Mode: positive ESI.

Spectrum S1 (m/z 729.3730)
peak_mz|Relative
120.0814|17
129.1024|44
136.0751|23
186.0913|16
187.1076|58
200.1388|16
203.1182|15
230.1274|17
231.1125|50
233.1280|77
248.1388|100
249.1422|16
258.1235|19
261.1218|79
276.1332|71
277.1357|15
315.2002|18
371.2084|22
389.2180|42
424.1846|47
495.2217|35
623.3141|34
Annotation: Low-mass fragments fit 120.0814 C8H10N+. No confident formula. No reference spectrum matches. It comes off at 247 s.

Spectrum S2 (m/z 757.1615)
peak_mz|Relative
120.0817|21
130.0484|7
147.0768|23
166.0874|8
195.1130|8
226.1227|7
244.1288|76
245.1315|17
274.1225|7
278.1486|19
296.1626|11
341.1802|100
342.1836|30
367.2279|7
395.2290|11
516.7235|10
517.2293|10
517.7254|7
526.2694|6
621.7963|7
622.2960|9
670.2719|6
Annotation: Low-mass fragments fit 147.0768 C5H11N2O3+, 120.0817 C8H10N+. No confident formula. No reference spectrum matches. It comes off at 249 s.

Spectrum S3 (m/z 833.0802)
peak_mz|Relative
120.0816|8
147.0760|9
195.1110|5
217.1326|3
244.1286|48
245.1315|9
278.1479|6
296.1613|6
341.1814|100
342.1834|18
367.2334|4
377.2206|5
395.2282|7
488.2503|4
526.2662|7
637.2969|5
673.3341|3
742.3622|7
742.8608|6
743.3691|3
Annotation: Low-mass fragments fit 147.0760 C5H11N2O3+, 120.0816 C8H10N+. No confident formula. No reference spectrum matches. It comes off at 254 s.

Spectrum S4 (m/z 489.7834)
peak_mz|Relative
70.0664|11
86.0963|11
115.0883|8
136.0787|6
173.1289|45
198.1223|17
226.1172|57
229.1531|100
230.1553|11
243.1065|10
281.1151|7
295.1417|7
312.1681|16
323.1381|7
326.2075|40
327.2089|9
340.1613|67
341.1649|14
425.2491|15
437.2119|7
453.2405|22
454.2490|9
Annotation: Low-mass fragments fit 86.0963 C5H12N+, 70.0664 C4H8N+. No confident formula. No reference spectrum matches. It comes off at 254 s.

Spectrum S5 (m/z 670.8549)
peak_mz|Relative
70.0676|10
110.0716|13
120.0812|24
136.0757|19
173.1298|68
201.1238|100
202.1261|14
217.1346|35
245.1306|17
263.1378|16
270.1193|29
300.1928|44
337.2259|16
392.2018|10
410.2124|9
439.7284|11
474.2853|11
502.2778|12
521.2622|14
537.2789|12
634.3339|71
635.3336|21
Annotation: Low-mass fragments fit 120.0812 C8H10N+. No confident formula. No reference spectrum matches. It comes off at 255 s.

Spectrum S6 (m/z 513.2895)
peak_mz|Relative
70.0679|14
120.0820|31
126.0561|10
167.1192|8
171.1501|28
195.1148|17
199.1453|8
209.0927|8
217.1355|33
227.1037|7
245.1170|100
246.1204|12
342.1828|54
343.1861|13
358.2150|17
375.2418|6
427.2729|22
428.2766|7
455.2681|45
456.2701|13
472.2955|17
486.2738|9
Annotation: Low-mass fragments fit 167.1192 C9H15N2O+, 126.0561 C6H8NO2+, 120.0820 C8H10N+. No confident formula. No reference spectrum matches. It comes off at 257 s.

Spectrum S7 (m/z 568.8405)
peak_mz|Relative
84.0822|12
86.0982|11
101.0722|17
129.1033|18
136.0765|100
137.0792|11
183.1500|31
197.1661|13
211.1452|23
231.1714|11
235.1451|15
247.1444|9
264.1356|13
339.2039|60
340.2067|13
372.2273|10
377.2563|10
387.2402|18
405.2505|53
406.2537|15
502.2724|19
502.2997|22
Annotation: Low-mass fragments fit 136.0765 C8H10NO+, 101.0722 C4H9N2O+. No confident formula. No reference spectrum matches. It comes off at 260 s.

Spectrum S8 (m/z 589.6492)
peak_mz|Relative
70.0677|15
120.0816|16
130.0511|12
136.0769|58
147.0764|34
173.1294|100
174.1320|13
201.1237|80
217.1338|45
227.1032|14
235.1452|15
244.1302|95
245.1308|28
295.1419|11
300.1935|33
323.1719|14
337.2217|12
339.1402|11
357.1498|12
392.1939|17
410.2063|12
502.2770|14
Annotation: Low-mass fragments fit 147.0764 C5H11N2O3+, 136.0769 C8H10NO+, 130.0511 C5H8NO3+, 120.0816 C8H10N+. No confident formula. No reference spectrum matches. It comes off at 262 s.

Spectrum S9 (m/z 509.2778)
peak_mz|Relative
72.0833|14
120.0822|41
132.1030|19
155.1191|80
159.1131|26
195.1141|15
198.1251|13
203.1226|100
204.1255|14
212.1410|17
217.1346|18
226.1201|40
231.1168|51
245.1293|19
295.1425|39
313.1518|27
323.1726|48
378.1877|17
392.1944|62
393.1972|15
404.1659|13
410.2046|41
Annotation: Low-mass fragments fit 155.1191 C8H15N2O+, 132.1030 C6H14NO2+, 120.0822 C8H10N+. No confident formula. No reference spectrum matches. It comes off at 264 s.

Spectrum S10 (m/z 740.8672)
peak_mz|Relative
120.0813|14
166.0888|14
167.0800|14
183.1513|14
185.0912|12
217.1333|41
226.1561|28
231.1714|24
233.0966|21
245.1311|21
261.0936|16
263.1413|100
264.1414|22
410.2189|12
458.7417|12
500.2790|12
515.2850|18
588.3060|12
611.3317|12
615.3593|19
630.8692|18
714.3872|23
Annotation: Low-mass fragments fit 120.0813 C8H10N+. No confident formula. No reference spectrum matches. It comes off at 268 s.

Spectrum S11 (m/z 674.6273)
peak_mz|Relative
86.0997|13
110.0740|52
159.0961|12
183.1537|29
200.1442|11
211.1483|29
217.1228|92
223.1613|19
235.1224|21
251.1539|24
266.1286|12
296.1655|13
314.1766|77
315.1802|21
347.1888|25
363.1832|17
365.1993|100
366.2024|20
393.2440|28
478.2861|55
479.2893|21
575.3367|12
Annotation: Ranked ion formulas (unconfirmed): C40H84NO6+ (62% of fragment height). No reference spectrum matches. It comes off at 281 s.

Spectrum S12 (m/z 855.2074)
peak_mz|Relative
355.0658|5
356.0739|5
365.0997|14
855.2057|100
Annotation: Reads as siloxane background ion. A better scan would help confirm this. Estimated probability 0.93. It comes off at 653 s.

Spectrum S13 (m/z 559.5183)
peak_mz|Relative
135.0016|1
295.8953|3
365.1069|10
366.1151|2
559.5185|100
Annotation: The ion is C34H68N2NaO2+. This ion alone may not settle the call. It comes off at 714 s.

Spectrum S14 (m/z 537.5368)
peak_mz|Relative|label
135.0032|3|
281.2950|15|C18H37N2+
282.2797|100|C18H36NO+
283.2829|23|
299.3057|15|C18H39N2O+
300.3105|5|
537.5337|4|C34H69N2O2+ (precursor)
Annotation: Tentatively N-[2-(hexadecanoylamino)ethyl]hexadecanamide, CCCCCCCCCCCCCCCC(=O)NCCNC(=O)CCCCCCCCCCCCCCC or a related isomer (C34H68N2O2, [M+H]+). Likely class: Fatty Acyls. Estimated probability 0.68. It comes off at 716 s.
Ranked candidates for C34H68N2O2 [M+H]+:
- N-[2-(hexadecanoylamino)ethyl]hexadecanamide, CCCCCCCCCCCCCCCC(=O)NCCNC(=O)CCCCCCCCCCCCCCC 0.68
- none of these 0.32

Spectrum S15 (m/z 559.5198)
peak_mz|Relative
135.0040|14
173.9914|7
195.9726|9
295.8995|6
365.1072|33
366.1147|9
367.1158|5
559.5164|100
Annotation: Ion formula probably C34H68N2NaO2+. This ion alone may not settle the call. It comes off at 730 s.

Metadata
Source given for the study: food metagenome
Acquired on: maXis
Sample: extract: ethanol; material: yogurt; method: C18 reversed-phase UHPLC, maXis Impact, positive mode
Study: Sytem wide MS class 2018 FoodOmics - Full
